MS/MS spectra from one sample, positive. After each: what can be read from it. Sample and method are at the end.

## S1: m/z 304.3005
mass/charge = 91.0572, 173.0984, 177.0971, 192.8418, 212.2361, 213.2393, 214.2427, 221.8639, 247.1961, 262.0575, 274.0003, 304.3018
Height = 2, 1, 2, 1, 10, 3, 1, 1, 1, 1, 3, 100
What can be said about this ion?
Composition C21H38N+; not identified further. A better scan would help confirm this. It comes off at 331 s.

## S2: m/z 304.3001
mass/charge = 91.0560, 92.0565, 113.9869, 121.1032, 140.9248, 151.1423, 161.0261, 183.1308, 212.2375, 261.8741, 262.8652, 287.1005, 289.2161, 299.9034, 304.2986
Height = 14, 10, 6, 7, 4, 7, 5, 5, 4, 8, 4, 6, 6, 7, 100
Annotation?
Best ion formula, uncertain: C21H38N+. It comes off at 333 s.

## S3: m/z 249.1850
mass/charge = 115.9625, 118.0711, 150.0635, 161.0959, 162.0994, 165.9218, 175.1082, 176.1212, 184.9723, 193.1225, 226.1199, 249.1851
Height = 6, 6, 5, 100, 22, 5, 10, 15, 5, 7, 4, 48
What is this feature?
Ion C16H25O2+, likely [M+H]+ of C16H24O2; structure open. A better scan would help confirm this. It comes off at 343 s.

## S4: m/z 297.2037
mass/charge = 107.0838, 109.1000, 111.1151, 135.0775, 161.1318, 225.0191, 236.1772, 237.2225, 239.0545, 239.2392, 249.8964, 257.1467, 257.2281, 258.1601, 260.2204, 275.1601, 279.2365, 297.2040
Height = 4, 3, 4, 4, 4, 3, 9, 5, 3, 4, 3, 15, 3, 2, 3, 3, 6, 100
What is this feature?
Composition C15H30NaO4+; not identified further. Another ion of the same compound would help confirm this. It comes off at 347 s.

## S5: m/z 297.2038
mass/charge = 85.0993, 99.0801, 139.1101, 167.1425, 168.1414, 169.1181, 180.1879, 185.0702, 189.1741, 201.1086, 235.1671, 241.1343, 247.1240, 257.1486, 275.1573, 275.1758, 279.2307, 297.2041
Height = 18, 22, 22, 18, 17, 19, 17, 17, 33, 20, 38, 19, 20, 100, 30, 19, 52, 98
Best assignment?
Composition C15H30NaO4+; not identified further. Another ion of the same compound would help confirm this. Much of the strong signal is not assigned to this ion. It comes off at 349 s.

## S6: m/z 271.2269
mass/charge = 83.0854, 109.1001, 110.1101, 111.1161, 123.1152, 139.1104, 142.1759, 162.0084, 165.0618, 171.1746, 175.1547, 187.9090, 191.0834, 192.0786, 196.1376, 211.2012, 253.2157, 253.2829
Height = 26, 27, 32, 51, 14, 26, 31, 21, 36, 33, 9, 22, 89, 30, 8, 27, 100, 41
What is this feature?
Mass differences fit H2O to 253.2157. Low-mass fragments fit 111.1161 C8H15+, 83.0854 C6H11+. It comes off at 351 s.

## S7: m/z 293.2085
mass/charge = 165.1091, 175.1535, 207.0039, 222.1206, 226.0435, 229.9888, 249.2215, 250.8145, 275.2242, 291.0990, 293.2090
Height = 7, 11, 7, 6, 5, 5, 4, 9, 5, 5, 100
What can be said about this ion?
Best ion formula, uncertain: C16H30NaO3+. Another ion of the same compound would help confirm this. It comes off at 351 s.

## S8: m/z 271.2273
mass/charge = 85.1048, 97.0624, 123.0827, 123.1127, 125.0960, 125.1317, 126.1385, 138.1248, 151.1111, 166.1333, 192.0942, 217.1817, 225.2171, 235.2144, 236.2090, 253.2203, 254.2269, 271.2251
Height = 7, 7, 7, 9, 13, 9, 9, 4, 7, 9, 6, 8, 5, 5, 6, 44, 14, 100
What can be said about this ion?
Best ion formula, uncertain: C16H31O3+. It comes off at 352 s.

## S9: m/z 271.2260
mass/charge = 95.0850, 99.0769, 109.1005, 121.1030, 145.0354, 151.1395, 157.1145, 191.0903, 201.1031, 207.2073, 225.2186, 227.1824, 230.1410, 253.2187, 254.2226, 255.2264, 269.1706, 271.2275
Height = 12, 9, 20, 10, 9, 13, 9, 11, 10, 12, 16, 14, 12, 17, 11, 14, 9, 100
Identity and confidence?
Best ion formula, uncertain: C16H31O3+. It comes off at 354 s.

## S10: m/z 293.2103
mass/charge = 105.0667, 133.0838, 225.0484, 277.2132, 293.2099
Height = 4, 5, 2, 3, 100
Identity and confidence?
Best ion formula, uncertain: C16H30NaO3+. Another ion of the same compound would help confirm this. It comes off at 354 s.

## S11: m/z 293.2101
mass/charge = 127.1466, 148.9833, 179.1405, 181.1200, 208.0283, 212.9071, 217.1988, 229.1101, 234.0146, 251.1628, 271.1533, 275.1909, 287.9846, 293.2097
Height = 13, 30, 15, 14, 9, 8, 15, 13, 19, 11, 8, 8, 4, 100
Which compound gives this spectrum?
Best ion formula, uncertain: C16H30NaO3+. Another ion of the same compound would help confirm this. It comes off at 355 s.

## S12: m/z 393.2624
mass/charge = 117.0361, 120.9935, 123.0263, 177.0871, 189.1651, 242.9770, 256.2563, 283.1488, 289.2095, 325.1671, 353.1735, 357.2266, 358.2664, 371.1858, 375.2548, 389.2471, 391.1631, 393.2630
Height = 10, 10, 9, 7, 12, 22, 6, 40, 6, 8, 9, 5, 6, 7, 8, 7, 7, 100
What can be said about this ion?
Best ion formula, uncertain: C21H38NaO5+. Another ion of the same compound would help confirm this. It comes off at 358 s.

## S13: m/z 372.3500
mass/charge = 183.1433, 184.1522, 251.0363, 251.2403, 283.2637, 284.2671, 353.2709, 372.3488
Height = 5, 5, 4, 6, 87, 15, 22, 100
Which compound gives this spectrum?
Best ion formula, uncertain: C22H46NO3+. A better scan would help confirm this. It comes off at 360 s.

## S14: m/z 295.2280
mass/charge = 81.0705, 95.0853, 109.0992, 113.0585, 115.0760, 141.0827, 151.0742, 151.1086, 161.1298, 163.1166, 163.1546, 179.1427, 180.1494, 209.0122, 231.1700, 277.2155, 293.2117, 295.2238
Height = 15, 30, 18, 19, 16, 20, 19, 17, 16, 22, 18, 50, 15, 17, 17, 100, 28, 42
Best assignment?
Composition C18H31O3+; not identified further. It comes off at 361 s.

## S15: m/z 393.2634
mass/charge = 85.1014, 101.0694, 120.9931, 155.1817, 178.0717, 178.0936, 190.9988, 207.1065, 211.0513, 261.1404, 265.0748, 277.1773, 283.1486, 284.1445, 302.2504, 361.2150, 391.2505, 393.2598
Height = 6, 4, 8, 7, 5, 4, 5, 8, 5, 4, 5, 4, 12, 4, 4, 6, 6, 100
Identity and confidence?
Best ion formula, uncertain: C21H38NaO5+. Another ion of the same compound would help confirm this. It comes off at 361 s.

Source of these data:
Source: Homo sapiens
Acquired on: maXis
Dentition stage: Mixed
Method: C18 reverse phase, ESI positive, maXis
Clinical group: healthy, caries free
Material: saliva
Extract: methanol-water (4:1)
Study: Children Saliva
MassIVE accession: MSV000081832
